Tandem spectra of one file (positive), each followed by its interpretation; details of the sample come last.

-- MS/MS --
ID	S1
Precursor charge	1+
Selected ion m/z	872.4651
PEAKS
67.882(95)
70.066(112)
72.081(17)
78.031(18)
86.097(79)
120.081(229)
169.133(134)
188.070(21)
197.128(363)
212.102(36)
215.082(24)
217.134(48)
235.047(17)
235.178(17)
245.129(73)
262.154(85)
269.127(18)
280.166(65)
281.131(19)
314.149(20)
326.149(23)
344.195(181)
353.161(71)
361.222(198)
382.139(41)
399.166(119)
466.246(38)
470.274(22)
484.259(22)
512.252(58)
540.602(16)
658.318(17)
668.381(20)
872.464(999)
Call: Low-mass fragments fit 169.133 C9H17N2O+, 120.081 C8H10N+, 86.097 C5H12N+. No formula scored well. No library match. RT = 546 s

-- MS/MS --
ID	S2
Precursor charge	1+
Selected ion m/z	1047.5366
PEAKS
83.049(36)
85.029(587) C4H5O2+
97.028(27)
109.101(41) C8H13+
111.044(57) C6H7O2+
113.060(42) C6H9O2+
127.039(27)
129.054(313) C6H9O3+
143.107(25)
145.050(30)
147.065(136) C6H11O4+
147.117(41) C11H15+
157.101(65) C12H13+
159.117(31)
239.091(48) C12H15O5+
253.195(436) C19H25+
255.085(36)
257.102(32)
271.205(274) C19H27O+
275.112(37)
293.122(75) C12H21O8+
309.117(53) C12H21O9+
355.263(26)
377.283(23)
395.294(72) C27H39O2+
413.304(254) C27H41O3+
431.315(662) C27H43O4+
575.354(29)
593.366(170)
721.410(59)
725.375(66) C37H57O14+
739.426(234) C39H63O13+
809.428(60)
867.471(472) C45H71O16+
885.482(999) C45H73O17+
1029.527(30)
Call: [M+H-H2O]+ of C51H84O23; probably Protogracillin, CC(CCC1(O)OC2CC3C4CC=C5CC(OC6OC(CO)C(O)C(OC7OC(CO)C(O)C(O)C7O)C6OC6OC(C)C(O)C(O)C6O)CCC5(C)C4CCC3(C)C2C1C)COC1OC(CO)C(O)C(O)C1O or a near isomer. Class: Steroids and steroid derivatives. (p = 0.82). RT = 565 s

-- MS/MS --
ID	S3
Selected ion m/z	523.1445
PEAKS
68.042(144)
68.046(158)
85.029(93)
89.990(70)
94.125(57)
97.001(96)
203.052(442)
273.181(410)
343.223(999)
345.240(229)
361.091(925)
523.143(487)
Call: Mass differences fit C6H10O5 to 361.091. Low-mass fragments fit 85.029 C4H5O2+. No formula scored well. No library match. RT = 574 s

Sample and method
Source: Solanum
Instrument: Q Exactive Plus
Preparation in this study: Herbarium plant material extracted; LC-MS/MS on Q Exactive Plus in positive mode.
Method: positive mode, Q Exactive Plus
Material: herbarium plant specimen
Title: RFA Herbarium Solanum samples 2018
Repository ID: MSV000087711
